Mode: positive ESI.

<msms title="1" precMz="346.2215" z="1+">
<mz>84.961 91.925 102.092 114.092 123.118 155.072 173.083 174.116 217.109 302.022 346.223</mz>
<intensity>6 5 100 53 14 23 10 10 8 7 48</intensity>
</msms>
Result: Likely formula C17H31NO6 ([M+H]+, ion C17H32NO6+). This scan alone may not settle the call. (p = 0.88). tR 23 s.
Fragment ions: 346.223 precursor | 217.109 C10H17O5+ | 173.083 C8H13O4+ | 123.118 C9H15+ | 114.092 C6H12NO+ | 102.092 C5H12NO+
Possible structures for C17H31NO6 [M+H]+ (probability): CC1(C)CC(OC(=O)CCC(=O)OCCO)CC(C)(C)N1CCO (in silico) (13%) | CC1(C)CC(OCCOC(=O)CCC(=O)O)CC(C)(C)N1CCO (in silico) (4%) | not listed (83%)

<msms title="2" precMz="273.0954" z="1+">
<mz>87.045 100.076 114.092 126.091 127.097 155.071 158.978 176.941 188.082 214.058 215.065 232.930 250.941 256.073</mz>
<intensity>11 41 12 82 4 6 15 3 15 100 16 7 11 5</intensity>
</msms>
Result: Formula candidates: C11H14N4NaO3+, score 0.08. By mass alone: 114.092 C6H12NO+, 87.045 C4H7O2+. tR 137 s.

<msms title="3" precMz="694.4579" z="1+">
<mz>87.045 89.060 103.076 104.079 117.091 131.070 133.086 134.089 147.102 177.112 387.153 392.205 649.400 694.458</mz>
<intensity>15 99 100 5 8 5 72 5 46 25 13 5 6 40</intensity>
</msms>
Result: Likely formula C31H64O15 ([M+NH4]+, ion C31H68NO15+). Likely class: Organooxygen compounds. (p = 0.82). tR 180 s.
Fragment ions: 694.458 precursor | 649.400 C29H61O15+ loss of C2H7N | 177.112 C8H17O4+ | 147.102 C7H15O3+ | 131.070 C6H11O3+ | 117.091 C6H13O2+ | 103.076 C5H11O2+ | 89.060 C4H9O2+ | 87.045 C4H7O2+

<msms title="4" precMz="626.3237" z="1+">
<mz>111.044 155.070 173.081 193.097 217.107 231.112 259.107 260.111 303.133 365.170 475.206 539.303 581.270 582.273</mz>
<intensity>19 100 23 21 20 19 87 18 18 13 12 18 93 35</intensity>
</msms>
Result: Losses from the precursor: C2H7N to 581.270. tR 235 s.

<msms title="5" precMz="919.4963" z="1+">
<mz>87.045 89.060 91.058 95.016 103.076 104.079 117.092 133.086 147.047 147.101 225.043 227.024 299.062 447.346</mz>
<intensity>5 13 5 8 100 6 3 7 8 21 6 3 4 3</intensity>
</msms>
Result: By mass alone: 89.060 C4H9O2+, 87.045 C4H7O2+. tR 614 s.

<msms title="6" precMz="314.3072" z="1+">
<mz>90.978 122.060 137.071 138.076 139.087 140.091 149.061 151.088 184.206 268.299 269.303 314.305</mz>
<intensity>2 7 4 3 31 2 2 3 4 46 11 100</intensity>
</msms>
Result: Likely formula C19H39NO2 ([M+H]+, ion C19H40NO2+). tR 648 s.

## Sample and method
Source: Homo sapiens
Acquired on: Q Exactive
Study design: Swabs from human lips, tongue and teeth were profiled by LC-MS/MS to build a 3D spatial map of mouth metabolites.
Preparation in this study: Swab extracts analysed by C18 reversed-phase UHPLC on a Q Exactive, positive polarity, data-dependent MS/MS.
Material: mouth swab
Method: C18 RP-UHPLC, Q Exactive, positive mode
Dataset: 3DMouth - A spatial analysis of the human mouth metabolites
